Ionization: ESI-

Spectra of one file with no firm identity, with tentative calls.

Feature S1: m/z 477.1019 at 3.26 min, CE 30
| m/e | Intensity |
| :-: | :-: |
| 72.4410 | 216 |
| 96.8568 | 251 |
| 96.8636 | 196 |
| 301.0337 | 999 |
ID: Tentative composition C22H21O12-. (p = 0.89).
Peaks:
- 301.0337: C15H9O7-

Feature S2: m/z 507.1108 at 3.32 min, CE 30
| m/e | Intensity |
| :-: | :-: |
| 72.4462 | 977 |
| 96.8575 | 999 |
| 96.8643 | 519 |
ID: Tentative composition C23H23O13-. Another ion of the same compound would help confirm this. Much of the strong signal is not assigned to this ion.

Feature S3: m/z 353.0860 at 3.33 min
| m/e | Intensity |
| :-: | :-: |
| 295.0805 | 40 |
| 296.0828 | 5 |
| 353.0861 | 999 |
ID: Tentative composition C16H17O9-. This scan alone may not settle the call. (p = 0.86).
Peaks:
- 353.0861: C16H17O9- precursor
- 295.0805: C14H15O7-

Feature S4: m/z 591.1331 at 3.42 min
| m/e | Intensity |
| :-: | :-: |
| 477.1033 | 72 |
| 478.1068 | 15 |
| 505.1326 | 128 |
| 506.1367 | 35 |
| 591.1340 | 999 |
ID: Tentative composition C27H27O15-. (p = 0.90).
Peaks:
- 591.1340: C27H27O15- precursor
- 505.1326: C24H25O12-

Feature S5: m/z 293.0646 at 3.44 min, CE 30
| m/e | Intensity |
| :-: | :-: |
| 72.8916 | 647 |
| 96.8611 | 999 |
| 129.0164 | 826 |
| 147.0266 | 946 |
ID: Tentative composition C14H13O7-. Another ion of the same compound would help confirm this. Much of the strong signal is not assigned to this ion.

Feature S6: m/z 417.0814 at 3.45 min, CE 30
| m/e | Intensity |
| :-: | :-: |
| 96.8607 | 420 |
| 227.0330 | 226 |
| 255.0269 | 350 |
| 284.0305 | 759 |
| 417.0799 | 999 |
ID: Likely Kaempferol-3-O-arabinoside, O=c1c(OC2OCC(O)C(O)C2O)c(-c2ccc(O)cc2)oc2cc(O)cc(O)c12 or a close isomer (C20H18O10, [M-H]-). Class: Flavonoids. (p = 0.74).
Possible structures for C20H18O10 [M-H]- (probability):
- 0.11 Kaempferol-3-O-arabinoside, O=c1c(OC2OCC(O)C(O)C2O)c(-c2ccc(O)cc2)oc2cc(O)cc(O)c12
- 0.89 other
Peaks:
- 417.0799: C20H17O10- precursor
- 284.0305: C15H8O6-•
- 227.0330: C13H7O4-

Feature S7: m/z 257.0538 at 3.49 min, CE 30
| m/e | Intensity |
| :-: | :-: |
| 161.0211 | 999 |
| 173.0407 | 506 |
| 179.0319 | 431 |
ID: Likely formula C11H9F3N2O2 ([M-H]-, ion C11H8F3N2O2-). (p = 0.72).
Peaks:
- 179.0319: C7H6F3O2-
- 173.0407: C8H7F2O2-
- 161.0211: C7H4F3O-

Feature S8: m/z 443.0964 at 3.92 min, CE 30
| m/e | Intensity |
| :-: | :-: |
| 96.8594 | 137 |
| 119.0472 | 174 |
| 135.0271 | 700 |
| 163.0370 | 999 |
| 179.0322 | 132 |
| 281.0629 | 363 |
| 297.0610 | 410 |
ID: Tentative formulas, best first: C16H20N4O9P- (score 0.10, explains 91%). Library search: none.

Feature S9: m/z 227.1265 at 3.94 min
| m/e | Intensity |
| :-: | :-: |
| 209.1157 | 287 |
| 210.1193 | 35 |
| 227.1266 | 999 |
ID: Likely formula C12H20O4 ([M-H]-, ion C12H19O4-). This scan alone may not settle the call. (p = 0.91).
Peaks:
- 227.1266: C12H19O4- precursor
- 209.1157: C12H17O3-

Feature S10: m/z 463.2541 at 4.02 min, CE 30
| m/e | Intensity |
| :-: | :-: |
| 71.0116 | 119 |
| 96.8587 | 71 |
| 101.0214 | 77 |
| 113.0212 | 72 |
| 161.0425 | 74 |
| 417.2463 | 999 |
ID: Losses from the precursor: CH2O2 to 417.2463. Tentative formulas, best first: C23H35N4O6- (score 0.14, explains 89%). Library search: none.

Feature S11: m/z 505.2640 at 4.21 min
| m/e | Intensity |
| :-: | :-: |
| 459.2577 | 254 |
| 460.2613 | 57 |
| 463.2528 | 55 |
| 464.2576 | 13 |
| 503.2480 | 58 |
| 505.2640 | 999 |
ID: Losses from the precursor: C2H2O to 463.2528, CH2O2 to 459.2577. Tentative formulas, best first: C24H41O11- (score 0.55, explains 100%). Under C24H41O11-: assigned ions: 463.2528 C22H39O10-, 459.2577 C23H39O9-. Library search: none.
